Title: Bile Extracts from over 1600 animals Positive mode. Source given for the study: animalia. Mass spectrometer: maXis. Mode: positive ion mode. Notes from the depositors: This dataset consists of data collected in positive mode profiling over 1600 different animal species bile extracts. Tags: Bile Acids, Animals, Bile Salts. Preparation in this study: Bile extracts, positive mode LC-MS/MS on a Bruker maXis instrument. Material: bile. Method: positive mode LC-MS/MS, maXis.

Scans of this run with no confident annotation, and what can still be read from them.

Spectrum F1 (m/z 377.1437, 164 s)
120.0733;6  141.0648;3  141.1036;4  143.1171;4  159.0947;4
170.1224;3  172.0872;10 [C10H10N3+]  174.0973;3  186.1202;5  190.0935;3
195.0283;3  199.0980;3  200.0508;3  200.0859;3  213.1078;3
214.1020;4  216.0765;13 [C11H10N3O2+]  217.0937;3  218.0890;4  219.0970;3
235.1006;3  243.0114;4  243.0887;100  244.0969;10 [C14H14NO3+]  331.0954;3
359.1333;3  375.1882;3  377.1465;28 [C17H21N4O6+ (precursor)]
Interpretation: [M+H]+ of C17H20N4O6, probably Riboflavin, Cc1cc2nc3c(=O)[nH]c(=O)nc-3n(CC(O)C(O)C(O)CO)c2cc1C. Class: Pteridines and derivatives.
Chance of each structure for C17H20N4O6 [M+H]+: Riboflavin, Cc1cc2nc3c(=O)[nH]c(=O)nc-3n(CC(O)C(O)C(O)CO)c2cc1C, p=77%; Cc1cc2nc(-c3nnco3)c(=O)n(CC(O)C(O)C(O)CO)c2cc1C, p=8%; Cc1cccc2c1nc1c(=O)n(C)c(=O)nc-1n2CC(O)C(O)C(O)CO, p=4%; Cc1cc2nc3[nH]c(=O)n(CC(O)C(O)C(O)CO)c(=O)c3nc2cc1C, p=4%; not listed, p=7%

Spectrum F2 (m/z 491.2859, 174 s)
116.0404;9  116.0694;62 [C5H10NO2+]  117.0676;6  119.0476;10  120.0763;10 [C3H10N3O2+]
136.0756;74 [C8H10NO+]  137.0509;8  137.0804;11  148.0083;6  158.1019;7
181.1014;7 [C14H13+]  185.1644;100 [C10H21N2O+]  186.1702;14  188.0774;6  189.0916;9 [C12H13O2+]
196.0511;6 [C11H6N3O+]  203.1013;6 [C8H15N2O4+]  213.1600;39 [C11H21N2O2+]  220.0825;6 [C8H14NO6+]  223.0813;7 [C9H11N4O3+]
228.1267;7  235.1457;5 [C18H19+]  259.1433;7 [C15H19N2O2+]  262.1155;7  275.0998;7
279.1325;40 [C14H19N2O4+]  280.1356;14  376.2084;6 [C21H30NO5+]
Interpretation: C25H39N4O6+; most likely C25H38N4O6 as [M+H]+. No structure assigned. This scan alone may not settle the call.

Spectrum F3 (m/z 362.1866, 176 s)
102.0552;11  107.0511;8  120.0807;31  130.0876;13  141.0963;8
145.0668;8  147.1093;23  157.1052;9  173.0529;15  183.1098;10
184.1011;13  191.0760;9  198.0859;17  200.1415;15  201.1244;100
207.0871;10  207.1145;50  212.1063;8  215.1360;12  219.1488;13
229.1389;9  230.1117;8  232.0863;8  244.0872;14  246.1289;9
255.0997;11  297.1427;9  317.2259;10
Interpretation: Low-mass fragments fit 120.0807 C8H10N+, 102.0552 C4H8NO2+. Commonly read as 120.0807 (phenylalanine immonium), though other structures fit. Formula: undetermined. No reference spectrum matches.

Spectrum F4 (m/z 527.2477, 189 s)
110.0592;4  116.0672;12  120.0797;24 [C8H10N+]  126.0556;4 [C6H8NO2+]  136.0469;4
136.0749;15 [C8H10NO+]  140.0692;4 [C7H10NO2+]  150.0488;7  192.1084;5  193.1003;4 [C15H13+]
199.0987;4  213.1022;4 [C13H13N2O+]  223.0813;6  228.1343;4  237.1220;100 [C12H17N2O3+]
238.1281;15  254.0944;4  255.1473;7 [C16H19N2O+]  263.1388;17 [C14H19N2O3+]  264.1407;7
265.1158;19  284.1882;4  301.1163;5 [C16H17N2O4+]  302.1082;4  405.1471;5
448.2726;5  449.3406;4  525.2822;13
Interpretation: Best ion formula, uncertain: C27H35N4O7+.
Chance of each structure for C27H34N4O7 [M+H]+: CC(O)C(N)C(=O)NC(Cc1ccc(O)cc1)C(=O)NC(Cc1ccccc1)C(=O)N1CCCC1C(=O)O (in silico), p=9%; CC(O)C(NC(=O)C(N)Cc1ccccc1)C(=O)NC(Cc1ccc(O)cc1)C(=O)N1CCCC1C(=O)O, p=5%; not listed, p=86%

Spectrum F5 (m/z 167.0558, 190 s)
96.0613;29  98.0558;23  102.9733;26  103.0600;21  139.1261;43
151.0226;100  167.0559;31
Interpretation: Best ion formula, uncertain: C5H11O6+. This scan alone may not settle the call.

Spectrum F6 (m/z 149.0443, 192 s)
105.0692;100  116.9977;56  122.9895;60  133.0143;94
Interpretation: Best ion formula, uncertain: C6H13S2+. This scan alone may not settle the call. Much of the strong signal is not assigned to this ion.

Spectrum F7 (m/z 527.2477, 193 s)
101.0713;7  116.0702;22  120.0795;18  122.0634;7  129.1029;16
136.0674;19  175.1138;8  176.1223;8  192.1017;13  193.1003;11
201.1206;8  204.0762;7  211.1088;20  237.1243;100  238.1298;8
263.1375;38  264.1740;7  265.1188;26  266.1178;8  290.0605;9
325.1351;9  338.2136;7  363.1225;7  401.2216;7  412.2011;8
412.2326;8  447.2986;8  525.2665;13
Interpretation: Low-mass fragments fit 129.1029 C6H13N2O+, 116.0702 C5H10NO2+, 101.0713 C4H9N2O+. Formula: undetermined. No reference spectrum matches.

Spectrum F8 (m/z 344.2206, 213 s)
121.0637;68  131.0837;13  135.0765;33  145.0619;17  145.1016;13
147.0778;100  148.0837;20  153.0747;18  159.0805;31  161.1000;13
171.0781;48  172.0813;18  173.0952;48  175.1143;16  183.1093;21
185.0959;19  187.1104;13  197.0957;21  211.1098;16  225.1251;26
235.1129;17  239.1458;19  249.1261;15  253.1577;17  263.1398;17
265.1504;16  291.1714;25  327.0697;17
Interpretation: Best ion formula, uncertain: C21H30NO3+. Much of the strong signal is not assigned to this ion.

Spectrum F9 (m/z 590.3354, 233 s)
121.1098;14  126.0219;41 [C2H8NO3S+]  143.0823;20  157.0992;18  171.1163;15 [C13H15+]
195.1185;19 [C12H19S+]  209.1368;46  223.1509;38 [C14H23S+]  236.0671;18  249.1636;52 [C19H21+]
250.1091;21 [C10H20NO4S+]  250.1677;14  251.1779;68 [C19H23+]  267.1755;37  269.1770;14
317.2304;25  375.2668;55 [C27H35O+]  391.2589;29 [C27H35O2+]  393.2757;15 [C27H37O2+]  498.2617;21
500.2838;100  501.2803;27  516.2719;46  517.2589;17  518.2410;17 [C24H40NO9S+]
518.2842;36  534.2827;16  536.3026;19 [C29H46NO6S+]
Interpretation: C29H52NO9S+; most likely C29H51NO9S as [M+H]+. No structure assigned. Class: Steroids and steroid derivatives. This scan alone may not settle the call.

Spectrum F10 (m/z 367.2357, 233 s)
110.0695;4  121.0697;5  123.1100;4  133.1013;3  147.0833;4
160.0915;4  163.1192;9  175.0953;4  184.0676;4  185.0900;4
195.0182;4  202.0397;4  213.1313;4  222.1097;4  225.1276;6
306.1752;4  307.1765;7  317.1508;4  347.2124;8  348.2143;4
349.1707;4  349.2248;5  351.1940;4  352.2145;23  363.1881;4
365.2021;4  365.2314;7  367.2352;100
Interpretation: Best ion formula, uncertain: C23H31N2O2+.

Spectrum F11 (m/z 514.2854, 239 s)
126.0213;58 [C2H8NO3S+]  129.0697;10 [C10H9+]  131.0858;11 [C10H11+]  147.1151;12 [C11H15+]  155.0864;11 [C12H11+]
157.1036;10 [C9H17S+]  185.1296;18  197.1357;10 [C12H21S+]  199.1460;27 [C15H19+]  208.0642;55 [C7H14NO4S+]
209.1312;19 [C16H17+]  211.1385;14  213.1616;17 [C16H21+]  225.1314;11  225.1657;16 [C14H25S+]
227.1426;35 [C16H19O+]  235.1451;22  251.1748;10  253.1575;35 [C18H21O+]  317.2224;22
335.2360;100 [C24H31O+]  336.2354;24  337.2516;22 [C24H33O+]  353.2508;13  460.2494;37 [C26H38NO4S+]
462.2692;11  478.2574;10 [C26H40NO5S+]  479.2661;13
Interpretation: Composition C26H44NO7S+; not identified further. Class: Steroids and steroid derivatives. This scan alone may not settle the call.

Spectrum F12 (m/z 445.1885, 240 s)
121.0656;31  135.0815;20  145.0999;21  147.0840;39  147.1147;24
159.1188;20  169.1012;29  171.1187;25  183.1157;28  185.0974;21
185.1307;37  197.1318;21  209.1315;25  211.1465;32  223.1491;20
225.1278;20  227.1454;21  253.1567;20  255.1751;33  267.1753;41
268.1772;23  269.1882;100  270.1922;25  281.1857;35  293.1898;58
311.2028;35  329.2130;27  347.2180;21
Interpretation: Low-mass fragments fit 169.1012 C13H13+, 121.0656 C8H9O+. Tentative formulas, best first: C22H29N4O4S+ 0.18. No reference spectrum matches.

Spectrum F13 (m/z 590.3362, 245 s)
126.0215;69 [C2H8NO3S+]  195.1129;25  209.1321;100 [C16H17+]  210.1345;32  237.1616;24 [C18H21+]
238.0773;31  249.1621;63 [C19H21+]  250.1121;46 [C10H20NO4S+]  250.1671;26  251.1758;51
265.1540;27  267.1730;54 [C19H23O+]  269.1922;31 [C16H29OS+]  277.1937;24 [C21H25+]  347.2763;34
363.2639;27 [C26H35O+]  365.2680;22  375.2645;80 [C27H35O+]  376.2659;28  391.2672;32
393.2769;83 [C27H37O2+]  394.2841;24  500.2824;84  516.2758;24  518.2941;65 [C29H44NO5S+]
519.2925;33 [C26H47O8S+]  534.2909;22  536.3017;82 [C29H46NO6S+]
Interpretation: C29H52NO9S+; most likely C29H51NO9S as [M+H]+. No structure assigned. This scan alone may not settle the call.

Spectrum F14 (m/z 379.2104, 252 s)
121.0641;11 [C8H9O+]  145.0987;17  147.0806;9 [C10H11O+]  147.1156;33 [C11H15+]  155.0851;9 [C12H11+]
157.1020;9 [C12H13+]  169.1006;11 [C13H13+]  173.0947;17 [C12H13O+]  183.1157;36 [C14H15+]  185.1324;17 [C14H17+]
186.1389;10  195.1160;16 [C15H15+]  197.1301;10  199.1474;13 [C15H19+]  209.1310;10
211.1492;13 [C16H19+]  241.1571;17 [C17H21O+]  242.1640;14  251.1790;10 [C19H23+]  253.1589;100 [C18H21O+]
254.1607;17  267.1732;39 [C19H23O+]  268.1811;88  269.1869;33  271.1676;16 [C18H23O2+]
279.1757;13 [C20H23O+]  297.1824;15 [C20H25O2+]  343.1902;13 [C21H27O4+]
Interpretation: C21H31O6+; most likely C21H30O6 as [M+H]+. No structure assigned.
Chance of each structure for C21H30O6 [M+H]+: CC12CCC(=O)C=C1CCC1C2C(O)CC2(C)C1CCC2(O)C(=O)C(O)O, p=24%; 18-hydroxycortisol, CC12CCC(=O)C=C1CCC1C2C(O)CC2(CO)C1CCC2(O)C(=O)CO, p=7%; 6-beta-Hydroxycortisol, CC12CCC(=O)C=C1C(O)CC1C2C(O)CC2(C)C1CCC2(O)C(=O)CO, p=4%; not listed, p=65%

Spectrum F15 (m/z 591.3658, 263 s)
126.0213;12 [C2H8NO3S+]  145.0988;9  169.1020;8 [C13H13+]  209.1321;19  211.1477;19 [C16H19+]
212.1505;6  250.1096;17 [C10H20NO4S+]  251.1782;18  253.1945;21 [C19H25+]  267.2113;7
269.1911;7  279.2066;7 [C16H27N2O2+]  295.2049;10  349.2864;10  359.2744;6 [C19H39N2O2S+]
377.2807;46  378.2851;12  395.2927;13  420.2180;12  502.2980;100 [C29H44NO4S+]
503.3027;37  504.2988;11 [C25H46NO7S+]  520.3087;67 [C29H46NO5S+]  521.3122;23  522.3071;7 [C25H48NO8S+]
538.3156;9 [C29H48NO6S+]  558.2537;6  576.2654;24
Interpretation: Tentatively CC(CCC(O)C(C)C(=O)NCCS(=O)(=O)O)C1CCC2C3C(O)CC4CC(O)CCC4(C)C3CC(O)C12C or a related isomer (C29H51NO8S, [M+NH4]+). Class: Steroids and steroid derivatives.

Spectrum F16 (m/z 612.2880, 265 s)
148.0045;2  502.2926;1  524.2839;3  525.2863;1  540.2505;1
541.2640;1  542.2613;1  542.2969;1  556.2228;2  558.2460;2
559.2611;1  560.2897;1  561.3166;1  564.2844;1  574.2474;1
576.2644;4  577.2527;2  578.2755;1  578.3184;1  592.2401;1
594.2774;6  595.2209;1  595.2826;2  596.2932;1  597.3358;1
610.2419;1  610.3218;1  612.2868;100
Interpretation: Losses from the precursor: H2O to 594.2774, H2O + NH3 to 577.2527, 2 H2O to 576.2644, C4H8 to 556.2228. Tentative formulas, best first: C34H41F3N3O2S+ 0.50; C33H40F2N3O6+ 0.50. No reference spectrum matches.

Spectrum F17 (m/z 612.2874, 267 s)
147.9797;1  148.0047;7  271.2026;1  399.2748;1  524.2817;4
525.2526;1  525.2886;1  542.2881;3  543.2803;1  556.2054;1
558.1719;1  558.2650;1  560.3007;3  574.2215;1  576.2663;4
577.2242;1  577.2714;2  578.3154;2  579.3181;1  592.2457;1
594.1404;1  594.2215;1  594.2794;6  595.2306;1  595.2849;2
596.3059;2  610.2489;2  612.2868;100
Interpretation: Losses from the precursor: H2O to 594.2794, 2 H2O to 576.2663. Tentative formulas, best first: C28H48NNaO10P+ 0.22. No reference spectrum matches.

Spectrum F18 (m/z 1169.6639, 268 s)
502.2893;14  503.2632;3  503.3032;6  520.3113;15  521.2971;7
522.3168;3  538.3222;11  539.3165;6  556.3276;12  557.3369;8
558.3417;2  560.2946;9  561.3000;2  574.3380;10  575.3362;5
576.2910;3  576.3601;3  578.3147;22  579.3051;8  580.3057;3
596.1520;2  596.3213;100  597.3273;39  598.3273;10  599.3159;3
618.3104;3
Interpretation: Best ion formula, uncertain: C58H102N2NaO16S2+. This ion alone may not settle the call. Much of the strong signal is not assigned to this ion.

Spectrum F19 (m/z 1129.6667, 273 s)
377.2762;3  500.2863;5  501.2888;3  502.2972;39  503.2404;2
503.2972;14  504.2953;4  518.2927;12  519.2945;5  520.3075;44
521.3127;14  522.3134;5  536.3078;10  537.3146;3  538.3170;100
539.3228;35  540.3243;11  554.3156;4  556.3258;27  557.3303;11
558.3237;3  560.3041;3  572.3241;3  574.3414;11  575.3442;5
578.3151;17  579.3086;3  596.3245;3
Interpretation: Best ion formula, uncertain: C58H101N2O15S2+. This ion alone may not settle the call. Much of the strong signal is not assigned to this ion.
